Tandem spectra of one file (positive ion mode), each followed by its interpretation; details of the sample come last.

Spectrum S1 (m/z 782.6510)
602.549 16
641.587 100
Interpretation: Ion formula probably C46H88NO8+. Estimated probability 0.51. Elutes at 461 s.
Peaks:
  602.549 = C39H72NO3+
  641.587 = C43H77O3+

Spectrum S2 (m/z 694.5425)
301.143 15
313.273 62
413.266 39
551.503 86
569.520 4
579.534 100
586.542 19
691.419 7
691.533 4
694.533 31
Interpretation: Ion formula probably C37H77NO8P+. This scan alone may not settle the call. Estimated probability 0.83. Elutes at 468 s.
Peaks:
  313.273 = C19H37O3+
  413.266 = C19H42O7P+
  551.503 = C35H67O4+
  586.542 = C35H72NO5+
  694.533 = C37H77NO8P+ (precursor)

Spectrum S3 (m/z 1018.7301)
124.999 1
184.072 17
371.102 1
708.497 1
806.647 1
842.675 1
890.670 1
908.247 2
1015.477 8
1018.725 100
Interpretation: Probably PC 54:12, C62H100NO8P, as [M+H]+. Estimated probability 0.89. Elutes at 469 s.
Peaks:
  124.999 = C2H6O4P+
  184.072 = C5H15NO4P+
  1018.725 = C62H101NO8P+ (precursor)

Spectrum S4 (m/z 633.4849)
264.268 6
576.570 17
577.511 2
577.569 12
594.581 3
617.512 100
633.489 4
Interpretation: Ion formula probably C37H70KO5+. This ion alone may not settle the call. Much of the strong signal is not assigned to this ion. Elutes at 479 s.

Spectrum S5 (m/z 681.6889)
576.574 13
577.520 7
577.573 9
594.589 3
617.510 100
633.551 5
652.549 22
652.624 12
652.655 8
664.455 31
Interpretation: Reads as inorganic or metal-containing ion. This scan alone may not settle the call. Estimated probability 0.71. Elutes at 479 s.

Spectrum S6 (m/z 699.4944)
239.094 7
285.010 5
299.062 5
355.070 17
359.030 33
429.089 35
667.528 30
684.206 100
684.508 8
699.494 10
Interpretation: Ion formula probably C37H73NaO8P+. This ion alone may not settle the call. Much of the strong signal is not assigned to this ion. Elutes at 482 s.

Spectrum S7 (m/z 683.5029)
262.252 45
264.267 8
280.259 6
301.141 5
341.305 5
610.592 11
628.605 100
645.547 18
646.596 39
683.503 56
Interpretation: Ion formula probably C41H72KO5+. This ion alone may not settle the call. Much of the strong signal is not assigned to this ion. Elutes at 484 s.

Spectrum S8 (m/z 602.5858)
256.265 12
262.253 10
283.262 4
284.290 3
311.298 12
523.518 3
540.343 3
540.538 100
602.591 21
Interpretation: Composition C40H76NO2+; not identified further. This scan alone may not settle the call. Much of the strong signal is not assigned to this ion. Elutes at 485 s.

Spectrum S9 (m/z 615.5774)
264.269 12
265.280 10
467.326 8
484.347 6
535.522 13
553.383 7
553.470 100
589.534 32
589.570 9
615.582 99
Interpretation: Ion formula probably C38H76N2NaO2+. This ion alone may not settle the call. Much of the strong signal is not assigned to this ion. Elutes at 491 s.

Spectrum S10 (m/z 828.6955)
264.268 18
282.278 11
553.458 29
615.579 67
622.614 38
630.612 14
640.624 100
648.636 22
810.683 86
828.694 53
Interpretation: Probably HexCer 42:1;O3, C48H93NO9, as [M+H]+. Estimated probability 0.75. Elutes at 491 s.
Peaks:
  264.268 = C18H34N+
  282.278 = C18H36NO+
  622.614 = C40H80NO3+
  630.612 = C46H78+•
  640.624 = C40H82NO4+
  810.683 = C48H92NO8+
  828.694 = C48H94NO9+ (precursor)

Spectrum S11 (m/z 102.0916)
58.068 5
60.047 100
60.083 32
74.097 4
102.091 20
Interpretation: Ion formula probably C5H12NO+. Elutes at 493 s.

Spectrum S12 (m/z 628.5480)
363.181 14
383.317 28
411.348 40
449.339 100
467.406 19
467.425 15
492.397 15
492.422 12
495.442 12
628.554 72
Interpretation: Ion formula probably C37H74NO6+. This scan alone may not settle the call. Elutes at 494 s.

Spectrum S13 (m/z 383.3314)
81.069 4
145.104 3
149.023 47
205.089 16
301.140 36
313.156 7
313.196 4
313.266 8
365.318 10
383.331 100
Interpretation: Ion formula probably C27H43O+. May be an in-source fragment. Elutes at 496 s.

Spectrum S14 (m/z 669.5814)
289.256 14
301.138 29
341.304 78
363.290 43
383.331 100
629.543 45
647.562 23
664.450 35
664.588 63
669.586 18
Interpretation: Ion formula probably C44H77O4+. Elutes at 496 s.

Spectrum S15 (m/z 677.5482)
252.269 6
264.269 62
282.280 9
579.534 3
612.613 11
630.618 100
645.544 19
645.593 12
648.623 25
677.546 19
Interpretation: Reads as inorganic or metal-containing ion. This scan alone may not settle the call. Estimated probability 0.76. Elutes at 505 s.

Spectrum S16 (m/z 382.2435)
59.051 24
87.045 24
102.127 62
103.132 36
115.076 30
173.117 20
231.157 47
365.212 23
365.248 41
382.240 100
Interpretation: Low-mass fragments fit 115.076 C6H11O2+, 102.127 C6H16N+. Elutes at 514 s.

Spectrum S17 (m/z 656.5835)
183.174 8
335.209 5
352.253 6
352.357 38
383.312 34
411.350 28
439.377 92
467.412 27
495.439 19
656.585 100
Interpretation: Ion formula probably C39H78NO6+. This scan alone may not settle the call. Estimated probability 0.85. Elutes at 519 s.
Peaks:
  183.174 = C12H23O+
  352.357 = C23H46NO+
  439.377 = C27H51O4+
  495.439 = C31H59O4+
  656.585 = C39H78NO6+ (precursor)

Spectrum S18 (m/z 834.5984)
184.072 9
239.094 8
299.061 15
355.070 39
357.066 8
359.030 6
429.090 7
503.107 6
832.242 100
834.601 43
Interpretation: Ion formula probably C48H85NO8P+. Elutes at 538 s.

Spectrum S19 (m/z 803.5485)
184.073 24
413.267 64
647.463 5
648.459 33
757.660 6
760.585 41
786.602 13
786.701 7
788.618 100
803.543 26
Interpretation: Ion formula probably C48H76NaO8+. This scan alone may not settle the call. Much of the strong signal is not assigned to this ion. Elutes at 541 s.

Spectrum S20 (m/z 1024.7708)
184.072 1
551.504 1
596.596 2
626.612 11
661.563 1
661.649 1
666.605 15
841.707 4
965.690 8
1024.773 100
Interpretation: A weak lead: PC 52:6, C60H108NO8P, [M+Na]+. This ion alone may not settle the call. Estimated probability 0.61. Elutes at 544 s.
Peaks:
  596.596 = C38H78NO3+
  965.690 = C57H99NaO8P+
  1024.773 = C60H108NNaO8P+ (precursor)

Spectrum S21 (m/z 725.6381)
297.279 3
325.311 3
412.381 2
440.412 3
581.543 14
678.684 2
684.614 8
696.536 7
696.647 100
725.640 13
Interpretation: Ion formula probably C43H85N2O6+. This ion alone may not settle the call. Much of the strong signal is not assigned to this ion. Elutes at 546 s.

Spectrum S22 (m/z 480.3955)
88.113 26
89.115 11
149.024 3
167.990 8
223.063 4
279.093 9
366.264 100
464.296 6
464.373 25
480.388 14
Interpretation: Formula candidates: C31H50N3O+ (score 0.11, explains 42%). Low-mass fragments fit 88.113 C5H14N+. Elutes at 549 s.

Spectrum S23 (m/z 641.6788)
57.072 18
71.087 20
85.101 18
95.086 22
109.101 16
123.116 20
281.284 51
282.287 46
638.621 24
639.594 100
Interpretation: Low-mass fragments fit 123.116 C9H15+, 109.101 C8H13+, 95.086 C7H11+, 85.101 C6H13+. Elutes at 552 s.

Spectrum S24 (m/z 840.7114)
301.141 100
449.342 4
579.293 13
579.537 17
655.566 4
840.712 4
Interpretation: Likely formula C53H90O6 ([M+NH4]+, ion C53H94NO6+). This scan alone may not settle the call. Estimated probability 0.73. Elutes at 585 s.
Peaks:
  301.141 = C18H21O4+
  449.342 = C31H45O2+
  655.566 = C43H75O4+
  840.712 = C53H94NO6+ (precursor)

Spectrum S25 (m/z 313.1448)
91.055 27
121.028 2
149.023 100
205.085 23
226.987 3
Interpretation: Likely Benzyl butyl phthalate, CCCCOC(=O)c1ccccc1C(=O)OCc1ccccc1 or a close isomer (C19H20O4, [M+H]+). Class: Benzene and substituted derivatives. Estimated probability 0.81. Elutes at 586 s.
Structure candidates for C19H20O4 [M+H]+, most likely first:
  Benzyl butyl phthalate, CCCCOC(=O)c1ccccc1C(=O)OCc1ccccc1 45%
  other 55%
Peaks:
  91.055 = C7H7+
  149.023 = C8H5O3+
  205.085 = C12H13O3+

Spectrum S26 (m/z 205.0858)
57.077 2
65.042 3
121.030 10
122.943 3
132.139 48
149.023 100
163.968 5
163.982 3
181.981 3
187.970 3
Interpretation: Losses from the precursor: C4H8 to 149.023. Elutes at 599 s.

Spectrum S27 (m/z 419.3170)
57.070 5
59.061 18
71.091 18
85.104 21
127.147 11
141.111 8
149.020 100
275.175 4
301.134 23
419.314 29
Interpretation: Likely formula C26H42O4 ([M+H]+, ion C26H43O4+). Much of the strong signal is not assigned to this ion. Elutes at 609 s.

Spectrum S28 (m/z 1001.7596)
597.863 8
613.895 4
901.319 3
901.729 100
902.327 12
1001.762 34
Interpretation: Ion formula probably C65H102NaO6+. Elutes at 616 s.

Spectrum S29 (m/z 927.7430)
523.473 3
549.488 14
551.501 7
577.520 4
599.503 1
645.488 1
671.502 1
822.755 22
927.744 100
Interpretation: Ion formula probably C59H100NaO6+. Elutes at 618 s.
Peaks:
  523.473 = C33H63O4+
  577.520 = C37H69O4+
  822.755 = C57H99NaO+•
  927.744 = C59H100NaO6+ (precursor)

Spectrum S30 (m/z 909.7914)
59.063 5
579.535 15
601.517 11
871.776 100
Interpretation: Ion formula probably C59H105O6+. This ion alone may not settle the call. Estimated probability 0.51. Elutes at 649 s.
Peaks:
  579.535 = C37H71O4+
  601.517 = C39H69O4+
  871.776 = C56H103O6+

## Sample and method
This injection: run type: pooled QC
Study: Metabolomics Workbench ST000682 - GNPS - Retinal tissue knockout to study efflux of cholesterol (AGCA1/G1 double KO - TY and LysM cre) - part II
